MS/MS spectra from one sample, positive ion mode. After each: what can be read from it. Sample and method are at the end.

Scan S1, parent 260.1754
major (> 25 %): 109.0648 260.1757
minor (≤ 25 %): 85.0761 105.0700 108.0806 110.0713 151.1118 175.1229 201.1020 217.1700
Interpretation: Neutral losses: HNCO to 217.1700, C3H9N to 201.1020. Tentative formulas, best first: C15H22N3O+ 0.89. Under C15H22N3O+: fragment formulas: 217.1700 C14H21N2+, 201.1020 C12H13N2O+, 175.1229 C11H15N2+, 151.1118 C10H15O+, 110.0713 C5H8N3+, 109.0648 C7H9O+, 105.0700 C8H9+, 85.0761 C4H9N2+. tR 172 s.

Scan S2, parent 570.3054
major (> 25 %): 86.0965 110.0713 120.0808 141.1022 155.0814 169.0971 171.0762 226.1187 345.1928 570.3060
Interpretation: Small ions: 171.0762 C7H11N2O3+, 141.1022 C7H13N2O+, 120.0808 C8H10N+, 110.0713 C5H8N3+, 86.0965 C5H12N+. Commonly read as 120.0808 (phenylalanine immonium), 110.0713 (histidine immonium), 86.0965 (leucine or isoleucine immonium), though other structures fit. tR 130 s.

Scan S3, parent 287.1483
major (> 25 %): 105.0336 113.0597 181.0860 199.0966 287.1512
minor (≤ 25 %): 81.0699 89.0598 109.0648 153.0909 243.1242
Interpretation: Tentative formulas, best first: C14H23O6+ 0.69. Top candidate: [M+H]+ of C14H22O6. Under C14H23O6+: fragments: 199.0966 C10H15O4+, 181.0860 C10H13O3+, 153.0909 C9H13O2+, 113.0597 C6H9O2+, 109.0648 C7H9O+, 105.0336 C7H5O+, 89.0598 C4H9O2+, 81.0699 C6H9+. tR 197 s.

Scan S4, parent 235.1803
major (> 25 %): 120.0807 [C8H10N+] 157.0860 158.0892 235.1817 [C14H23N2O+ precursor]
minor (≤ 25 %): 86.0965 [C5H12N+] 88.1121 [C5H14N+] 97.0646 [C6H9O+] 98.0681 189.1023 193.1332 [C11H17N2O+ (C3H6 lost)]
Interpretation: C14H23N2O+; most likely C14H22N2O as [M+H]+. No structure assigned. Likely class: Carboxylic acids and derivatives. Estimated probability 0.89. tR 160 s.

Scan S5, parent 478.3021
major (> 25 %): 86.0965 [C5H12N+] 120.0810 [C8H10N+]
minor (≤ 25 %): 86.0601 [C4H8NO+] 88.1123 [C5H14N+] 110.0714 [C5H8N3+] 115.0864 [C5H11N2O+] 145.1336 [C7H17N2O+] 170.0598 [C11H8NO+] 296.1971 [C15H26N3O3+] 434.4363
Interpretation: [M+H]+ of C24H39N5O5; a weak lead is CC(C)CC(NC(=O)C(CC(C)C)NC(=O)C(Cc1ccccc1)NC(=O)C(N)CO)C(N)=O or something close to it. Likely class: Polypeptides. This ion alone may not settle the call. Estimated probability 0.51. tR 161 s.

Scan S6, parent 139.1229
major (> 25 %): 139.1229 [C8H15N2+ precursor]
minor (≤ 25 %): 80.0497 [C5H6N+ (C3H9N lost)] 94.0652 [C6H8N+ (C2H7N lost)] 96.0808 [C6H10N+ (C2H5N lost)] 97.0761 [C5H9N2+ (C3H6 lost)] 98.0601 111.0917 [C6H11N2+ (C2H4 lost)] 121.0760 122.0600 122.0964 [C8H12N+ (NH3 lost)]
Interpretation: C8H15N2+; most likely C8H14N2 as [M+H]+. No structure assigned. Estimated probability 0.91. tR 39 s.

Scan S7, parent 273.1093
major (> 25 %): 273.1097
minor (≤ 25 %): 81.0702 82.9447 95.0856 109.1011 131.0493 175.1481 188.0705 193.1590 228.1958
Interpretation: C14H18NaO4+; most likely C14H18O4 as [M+Na]+. No structure assigned. tR 220 s.

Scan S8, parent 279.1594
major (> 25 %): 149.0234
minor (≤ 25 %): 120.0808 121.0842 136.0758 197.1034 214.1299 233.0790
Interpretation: Small ions: 120.0808 C8H10N+. Commonly read as 120.0808 (phenylalanine immonium), though other structures fit. Tentative formulas, best first: C16H23O4+ 0.34. tR 64 s.

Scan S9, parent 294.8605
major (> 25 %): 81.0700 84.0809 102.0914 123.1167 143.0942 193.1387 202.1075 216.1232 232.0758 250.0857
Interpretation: Small ions: 84.0809 C5H10N+, 81.0700 C6H9+. Commonly read as 84.0809 (lysine or pipecolate immonium), though other structures fit. tR 165 s.

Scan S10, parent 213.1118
major (> 25 %): 111.0804 [C7H11O+] 153.0910 [C9H13O2+ (C2H4O2 lost)] 181.0858 [C10H13O3+ (CH4O lost)] 213.1120 [C11H17O4+ precursor]
minor (≤ 25 %): 88.0757 111.0440 [C6H7O2+] 121.1012 [C9H13+ (C2H4O4 lost)] 137.0961 [C9H13O+ (C2H4O3 lost)] 149.1326 195.1382
Interpretation: C11H17O4+; most likely C11H16O4 as [M+H]+. No structure assigned. Estimated probability 0.87. tR 187 s.

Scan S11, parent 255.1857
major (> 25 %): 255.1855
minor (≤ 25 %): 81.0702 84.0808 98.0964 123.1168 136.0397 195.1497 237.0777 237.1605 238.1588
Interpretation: The ion is C17H23N2+. This scan alone may not settle the call. tR 173 s.

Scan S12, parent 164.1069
major (> 25 %): 122.0964 [C8H12N+ (C2H2O lost)] 164.1071 [C10H14NO+ precursor]
minor (≤ 25 %): 94.0287 105.0700 [C8H9+ (C2H5NO lost)] 107.0730 121.0887 122.0600 [C7H8NO+ (C3H6 lost)] 134.0599 [C8H8NO+ (C2H6 lost)] 136.1121 [C9H14N+ (CO lost)] 149.0836 [C9H11NO+•]
Interpretation: Likely 1-[4-(dimethylamino)phenyl]ethanone, CC(=O)c1ccc(N(C)C)cc1 (C10H13NO, [M+H]+). Likely class: Organooxygen compounds. Estimated probability 0.71. tR 192 s.
Chance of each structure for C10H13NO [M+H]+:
  1-[4-(dimethylamino)phenyl]ethanone, CC(=O)c1ccc(N(C)C)cc1 (71%)
  1-[3-(dimethylamino)phenyl]ethanone, CC(=O)c1cccc(N(C)C)c1 (6%)
  something else (23%)

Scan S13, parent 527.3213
major (> 25 %): 86.0965 [C5H12N+] 116.0707 [C5H10NO2+] 173.0922 [C7H13N2O3+]
minor (≤ 25 %): 86.0602 [C4H8NO+] 183.1496 [C10H19N2O+] 244.1291 [C10H18N3O4+] 268.1653 [C13H22N3O3+] 284.1962 [C14H26N3O3+] 384.2603 [C18H34N5O4+] 527.3162 [C24H43N6O7+ precursor]
Interpretation: Best ion formula, uncertain: C24H43N6O7+. Estimated probability 0.56. tR 127 s.

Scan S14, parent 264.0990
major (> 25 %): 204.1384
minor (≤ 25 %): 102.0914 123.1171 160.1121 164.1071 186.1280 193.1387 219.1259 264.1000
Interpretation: The ion is C15H15NNaO2+. This ion alone may not settle the call. Some main peaks are unassigned, so the spectrum may be mixed. tR 208 s.

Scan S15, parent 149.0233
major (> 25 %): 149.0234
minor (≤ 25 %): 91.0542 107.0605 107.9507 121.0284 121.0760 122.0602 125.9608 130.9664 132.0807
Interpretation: The ion is C8H5O3+. tR 65 s.

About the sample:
Organism or sample type: Homo sapiens
Acquired on: Q Exactive
Study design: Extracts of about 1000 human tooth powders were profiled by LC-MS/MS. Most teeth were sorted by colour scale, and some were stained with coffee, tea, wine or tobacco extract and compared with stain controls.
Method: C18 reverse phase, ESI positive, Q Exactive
Extract: methanol-water (1:1)
Clinical group: no disease reported
Material: tooth powder
Title: phase2 1000 teeth
